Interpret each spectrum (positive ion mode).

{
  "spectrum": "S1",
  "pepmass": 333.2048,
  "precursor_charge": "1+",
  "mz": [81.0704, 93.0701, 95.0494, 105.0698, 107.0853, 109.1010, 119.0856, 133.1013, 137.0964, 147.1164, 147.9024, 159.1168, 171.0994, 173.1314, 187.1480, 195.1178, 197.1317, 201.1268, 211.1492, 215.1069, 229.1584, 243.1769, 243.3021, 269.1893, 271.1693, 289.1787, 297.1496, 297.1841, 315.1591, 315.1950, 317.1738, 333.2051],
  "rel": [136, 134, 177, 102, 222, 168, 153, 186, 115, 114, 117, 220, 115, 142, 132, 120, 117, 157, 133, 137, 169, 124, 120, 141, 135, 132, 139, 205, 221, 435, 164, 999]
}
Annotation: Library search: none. No formula scored well. By mass alone: 159.1168 C12H15+, 147.1164 C11H15+, 137.0964 C9H13O+, 133.1013 C10H13+, 119.0856 C9H11+, 109.1010 C8H13+, 107.0853 C8H11+, 105.0698 C8H9+, 95.0494 C6H7O+, 93.0701 C7H9+, 81.0704 C6H9+. Eluted at 8.3 min.

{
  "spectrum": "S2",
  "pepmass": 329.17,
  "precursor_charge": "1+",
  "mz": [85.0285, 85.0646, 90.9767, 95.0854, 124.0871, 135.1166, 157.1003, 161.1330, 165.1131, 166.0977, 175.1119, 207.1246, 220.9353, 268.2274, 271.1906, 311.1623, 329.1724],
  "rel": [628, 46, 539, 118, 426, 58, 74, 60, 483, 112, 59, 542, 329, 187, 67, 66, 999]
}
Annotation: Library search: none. No formula scored well. By mass alone: 166.0977 C8H12N3O+, 161.1330 C12H17+, 135.1166 C10H15+, 124.0871 C6H10N3+, 95.0854 C7H11+, 85.0646 C5H9O+, 85.0285 C4H5O2+. Eluted at 8.3 min.

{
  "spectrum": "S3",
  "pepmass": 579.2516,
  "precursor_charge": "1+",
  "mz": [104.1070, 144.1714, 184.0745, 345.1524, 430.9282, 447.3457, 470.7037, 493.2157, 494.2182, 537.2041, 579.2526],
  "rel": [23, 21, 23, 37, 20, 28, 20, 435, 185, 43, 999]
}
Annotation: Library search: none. No formula scored well. By mass alone: 104.1070 C5H14NO+. Eluted at 8.3 min.

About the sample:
Source given for the study: environmental samples
Acquired on: Q Exactive
Preparation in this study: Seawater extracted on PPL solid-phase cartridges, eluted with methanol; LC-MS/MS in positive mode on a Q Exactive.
Material: seawater dissolved organic matter
Extract: PPL solid-phase extraction
Method: positive mode
Title: Marine DOM Hawaii K-Bay Survey
Accession: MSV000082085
